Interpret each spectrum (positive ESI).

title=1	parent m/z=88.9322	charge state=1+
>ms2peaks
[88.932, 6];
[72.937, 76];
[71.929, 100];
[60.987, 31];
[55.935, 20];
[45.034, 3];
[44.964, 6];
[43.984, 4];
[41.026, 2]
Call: Likely inorganic or metal-containing ion. Confidence 0.80.

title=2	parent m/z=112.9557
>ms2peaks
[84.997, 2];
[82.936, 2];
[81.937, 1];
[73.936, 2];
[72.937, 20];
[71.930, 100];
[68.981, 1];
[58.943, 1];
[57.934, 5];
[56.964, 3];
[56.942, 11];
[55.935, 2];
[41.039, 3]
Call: Likely inorganic or metal-containing ion. Confidence 0.80.

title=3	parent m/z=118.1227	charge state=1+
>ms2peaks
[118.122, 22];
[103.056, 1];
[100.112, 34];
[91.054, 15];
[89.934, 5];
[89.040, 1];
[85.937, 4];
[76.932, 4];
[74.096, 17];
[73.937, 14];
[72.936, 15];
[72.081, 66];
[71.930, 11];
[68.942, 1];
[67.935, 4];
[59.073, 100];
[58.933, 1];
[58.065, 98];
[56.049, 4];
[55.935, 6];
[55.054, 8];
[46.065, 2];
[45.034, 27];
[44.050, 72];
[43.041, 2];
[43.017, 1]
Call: Likely N,N-Diethylethanolamine, CCN(CC)CCO (C6H15NO, [M+H]+). Class: Organonitrogen compounds. Confidence 0.79.
Ranked candidates for C6H15NO [M+H]+: 79% N,N-Diethylethanolamine, CCN(CC)CCO | 21% none of these
Annotated peaks: 44.050: C2H6N+ | 45.034: C2H5O+ | 55.054: C4H7+ | 56.049: C3H6N+ | 58.065: C3H8N+ | 72.081: C4H10N+ | 74.096: C4H12N+ | 100.112: C6H14N+ | 118.122: C6H16NO+ precursor

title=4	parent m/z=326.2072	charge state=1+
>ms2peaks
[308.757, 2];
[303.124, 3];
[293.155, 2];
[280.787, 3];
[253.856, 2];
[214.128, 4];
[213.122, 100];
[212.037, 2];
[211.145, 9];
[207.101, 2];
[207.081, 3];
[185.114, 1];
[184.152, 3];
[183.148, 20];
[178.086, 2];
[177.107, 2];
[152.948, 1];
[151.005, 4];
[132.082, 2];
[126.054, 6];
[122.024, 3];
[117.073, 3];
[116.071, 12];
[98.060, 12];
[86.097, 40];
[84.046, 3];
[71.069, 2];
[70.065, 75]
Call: Composition C16H28N3O4+; not identified further. Class: Polypeptides. Confidence 1.00.
Annotated peaks: 70.065: C4H8N+ | 86.097: C5H12N+ | 98.060: C5H8NO+ | 116.071: C5H10NO2+ | 126.054: C6H8NO2+ | 183.148: C10H19N2O+

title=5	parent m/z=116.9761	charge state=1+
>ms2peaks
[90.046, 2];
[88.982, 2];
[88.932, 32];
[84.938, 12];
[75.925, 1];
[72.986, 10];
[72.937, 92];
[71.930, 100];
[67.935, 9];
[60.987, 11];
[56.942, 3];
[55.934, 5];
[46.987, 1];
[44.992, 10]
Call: Likely inorganic or metal-containing ion. Confidence 0.80.

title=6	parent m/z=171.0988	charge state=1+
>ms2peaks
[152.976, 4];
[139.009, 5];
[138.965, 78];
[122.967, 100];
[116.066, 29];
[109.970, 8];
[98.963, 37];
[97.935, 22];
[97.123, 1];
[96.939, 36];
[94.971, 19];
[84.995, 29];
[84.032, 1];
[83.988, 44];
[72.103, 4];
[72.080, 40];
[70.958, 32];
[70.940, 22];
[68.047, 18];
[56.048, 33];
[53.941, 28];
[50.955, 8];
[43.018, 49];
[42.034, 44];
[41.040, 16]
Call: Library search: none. No formula scored well.

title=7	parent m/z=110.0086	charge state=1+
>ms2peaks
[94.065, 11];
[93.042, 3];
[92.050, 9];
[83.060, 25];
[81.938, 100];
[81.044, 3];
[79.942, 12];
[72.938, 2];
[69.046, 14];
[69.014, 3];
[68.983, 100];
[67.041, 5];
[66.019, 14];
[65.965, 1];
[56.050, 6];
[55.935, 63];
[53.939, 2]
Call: Likely inorganic or metal-containing ion. Confidence 0.80.

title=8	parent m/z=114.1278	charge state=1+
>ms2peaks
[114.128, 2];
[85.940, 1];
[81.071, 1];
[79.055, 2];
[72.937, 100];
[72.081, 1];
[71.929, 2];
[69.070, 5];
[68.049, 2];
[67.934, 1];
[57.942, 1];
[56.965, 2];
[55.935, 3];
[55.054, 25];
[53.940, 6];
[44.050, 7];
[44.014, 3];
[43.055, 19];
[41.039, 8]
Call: Composition C7H16N+; not identified further. Some main peaks are unassigned, so the spectrum may be mixed.

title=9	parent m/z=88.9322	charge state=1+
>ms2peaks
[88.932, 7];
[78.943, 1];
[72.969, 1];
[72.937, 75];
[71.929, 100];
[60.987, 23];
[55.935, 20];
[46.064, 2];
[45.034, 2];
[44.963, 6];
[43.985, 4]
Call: Likely inorganic or metal-containing ion. Confidence 0.80.

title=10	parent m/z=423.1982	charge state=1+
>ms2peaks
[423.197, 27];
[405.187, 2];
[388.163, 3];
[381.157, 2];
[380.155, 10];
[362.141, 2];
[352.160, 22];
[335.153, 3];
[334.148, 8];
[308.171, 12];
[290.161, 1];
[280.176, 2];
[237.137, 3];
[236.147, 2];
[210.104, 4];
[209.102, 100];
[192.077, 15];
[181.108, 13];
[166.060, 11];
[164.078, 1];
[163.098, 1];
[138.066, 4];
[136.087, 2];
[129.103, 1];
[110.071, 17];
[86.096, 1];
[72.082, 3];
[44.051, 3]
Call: Ion formula probably C18H27N6O6+. Confidence 0.83.
Annotated peaks: 110.071: C5H8N3+ | 166.060: C7H8N3O2+ | 181.108: C8H13N4O+ | 192.077: C9H10N3O2+ | 308.171: C14H22N5O3+ | 352.160: C15H22N5O5+ | 380.155: C16H22N5O6+ | 423.197: C18H27N6O6+ precursor

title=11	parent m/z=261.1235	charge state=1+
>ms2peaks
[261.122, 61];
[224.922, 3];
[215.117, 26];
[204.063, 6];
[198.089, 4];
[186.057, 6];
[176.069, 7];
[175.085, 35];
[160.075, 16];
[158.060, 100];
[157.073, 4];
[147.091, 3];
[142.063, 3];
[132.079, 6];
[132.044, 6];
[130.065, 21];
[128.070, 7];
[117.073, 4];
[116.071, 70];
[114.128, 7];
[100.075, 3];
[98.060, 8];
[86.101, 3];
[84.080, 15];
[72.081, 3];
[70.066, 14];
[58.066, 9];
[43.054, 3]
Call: Ion C14H17N2O3+, likely [M+H]+ of C14H16N2O3; structure open. Class: Carboxylic acids and derivatives. Confidence 0.88.
Ranked candidates for C14H16N2O3 [M+H]+: 13% CC1(C)NC(C(=O)O)CC12C(O)=Nc1ccccc12 (in silico) | 5% CCC1NC(C(=O)O)CC12C(=O)Nc1ccccc12 (in silico) | 82% none of these
Annotated peaks: 58.066: C3H8N+ | 84.080: C5H10N+ | 98.060: C5H8NO+ | 116.071: C5H10NO2+ | 128.070: C6H10NO2+ | 130.065: C9H8N+ | 132.044: C8H6NO+ | 158.060: C10H8NO+ | 160.075: C10H10NO+ | 175.085: C10H11N2O+ | 215.117: C13H15N2O+ | 261.122: C14H17N2O3+ precursor

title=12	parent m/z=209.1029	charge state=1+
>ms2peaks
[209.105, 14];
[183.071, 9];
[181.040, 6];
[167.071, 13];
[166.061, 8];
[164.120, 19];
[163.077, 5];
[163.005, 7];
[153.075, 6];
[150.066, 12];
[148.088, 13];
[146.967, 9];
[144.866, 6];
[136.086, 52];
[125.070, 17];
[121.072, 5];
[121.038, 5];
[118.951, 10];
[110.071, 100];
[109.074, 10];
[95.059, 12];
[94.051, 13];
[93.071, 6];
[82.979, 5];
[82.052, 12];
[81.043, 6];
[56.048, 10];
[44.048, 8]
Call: Ion C9H13N4O2+, likely [M+H]+ of C9H12N4O2; structure open. Confidence 0.82.
Annotated peaks: 95.059: C5H7N2+ | 110.071: C5H8N3+ | 125.070: C6H9N2O+ | 136.086: C7H10N3+ | 150.066: C7H8N3O+ | 166.061: C7H8N3O2+ | 209.105: C9H13N4O2+ precursor

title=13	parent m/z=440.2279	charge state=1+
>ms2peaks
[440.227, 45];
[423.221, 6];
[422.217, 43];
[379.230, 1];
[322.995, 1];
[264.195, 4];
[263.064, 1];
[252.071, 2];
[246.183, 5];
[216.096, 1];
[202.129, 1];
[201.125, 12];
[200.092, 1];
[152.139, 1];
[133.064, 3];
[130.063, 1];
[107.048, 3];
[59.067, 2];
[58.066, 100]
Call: Tentatively CN(C)CC(c1ccc(OC2OC(C(=O)O)C(O)C(O)C2O)cc1)C1(O)CCCCC1 or a related isomer (C22H33NO8, [M+H]+). Class: Organooxygen compounds. Confidence 0.68.
Ranked candidates for C22H33NO8 [M+H]+: 68% CN(C)CC(c1ccc(OC2OC(C(=O)O)C(O)C(O)C2O)cc1)C1(O)CCCCC1 | 32% none of these
Annotated peaks: 58.066: C3H8N+ | 264.195: C16H26NO2+ | 422.217: C22H32NO7+ | 440.227: C22H34NO8+ precursor

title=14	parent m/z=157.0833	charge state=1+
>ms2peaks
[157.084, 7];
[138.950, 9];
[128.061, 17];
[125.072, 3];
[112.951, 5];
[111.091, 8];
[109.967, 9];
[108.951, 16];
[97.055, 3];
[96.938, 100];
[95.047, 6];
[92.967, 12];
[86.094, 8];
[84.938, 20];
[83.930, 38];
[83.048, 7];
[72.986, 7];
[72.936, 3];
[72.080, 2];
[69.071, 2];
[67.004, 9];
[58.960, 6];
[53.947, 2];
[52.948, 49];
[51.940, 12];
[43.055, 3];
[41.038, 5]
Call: Likely inorganic or metal-containing ion. Confidence 0.80.

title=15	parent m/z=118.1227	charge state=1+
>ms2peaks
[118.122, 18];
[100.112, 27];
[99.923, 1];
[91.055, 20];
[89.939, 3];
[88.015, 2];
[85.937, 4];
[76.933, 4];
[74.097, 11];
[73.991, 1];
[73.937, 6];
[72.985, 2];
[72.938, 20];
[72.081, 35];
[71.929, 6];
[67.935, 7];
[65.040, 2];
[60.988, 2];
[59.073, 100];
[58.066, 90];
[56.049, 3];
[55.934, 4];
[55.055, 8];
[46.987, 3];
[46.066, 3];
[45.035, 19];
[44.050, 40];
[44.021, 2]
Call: Likely N,N-Diethylethanolamine, CCN(CC)CCO (C6H15NO, [M+H]+). Class: Organonitrogen compounds. Confidence 0.78.
Ranked candidates for C6H15NO [M+H]+: 78% N,N-Diethylethanolamine, CCN(CC)CCO | 22% none of these
Annotated peaks: 55.055: C4H7+ | 58.066: C3H8N+ | 72.081: C4H10N+ | 74.097: C4H12N+ | 100.112: C6H14N+ | 118.122: C6H16NO+ precursor

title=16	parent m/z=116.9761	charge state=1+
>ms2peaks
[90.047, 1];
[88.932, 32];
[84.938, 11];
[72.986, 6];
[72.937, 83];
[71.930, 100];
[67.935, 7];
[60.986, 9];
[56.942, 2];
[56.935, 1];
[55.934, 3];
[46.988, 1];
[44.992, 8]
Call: Likely inorganic or metal-containing ion. Confidence 0.80.

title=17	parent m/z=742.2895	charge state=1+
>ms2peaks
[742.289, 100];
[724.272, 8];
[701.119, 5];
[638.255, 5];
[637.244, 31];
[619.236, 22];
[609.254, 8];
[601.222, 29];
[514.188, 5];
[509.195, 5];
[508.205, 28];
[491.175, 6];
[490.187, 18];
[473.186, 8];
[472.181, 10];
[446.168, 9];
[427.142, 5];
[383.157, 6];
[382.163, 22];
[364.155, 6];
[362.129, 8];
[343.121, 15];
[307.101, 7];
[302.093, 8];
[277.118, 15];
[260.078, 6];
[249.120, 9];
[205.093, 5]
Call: Ion formula probably C30H44N7O15+. Confidence 0.58.
Annotated peaks: 205.093: C6H13N4O4+ | 260.078: C11H10N5O3+ | 307.101: C12H19O9+ | 382.163: C22H24NO5+ | 446.168: C22H26N2O8+• | 619.236: C27H35N6O11+ | 637.244: C27H37N6O12+ | 742.289: C30H44N7O15+ precursor

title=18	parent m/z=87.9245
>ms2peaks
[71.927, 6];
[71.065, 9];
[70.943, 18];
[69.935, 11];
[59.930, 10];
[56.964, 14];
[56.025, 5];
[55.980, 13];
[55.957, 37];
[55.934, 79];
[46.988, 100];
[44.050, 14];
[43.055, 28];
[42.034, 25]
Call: Likely inorganic or metal-containing ion. Confidence 0.80.

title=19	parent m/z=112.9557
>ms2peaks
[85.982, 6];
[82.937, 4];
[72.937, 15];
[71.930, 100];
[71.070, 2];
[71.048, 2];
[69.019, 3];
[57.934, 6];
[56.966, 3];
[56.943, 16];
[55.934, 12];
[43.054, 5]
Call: Likely inorganic or metal-containing ion. Confidence 0.80.

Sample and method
Sample origin: Homo sapiens
Acquired on: 6545 Q-TOF LC/MS
Dataset: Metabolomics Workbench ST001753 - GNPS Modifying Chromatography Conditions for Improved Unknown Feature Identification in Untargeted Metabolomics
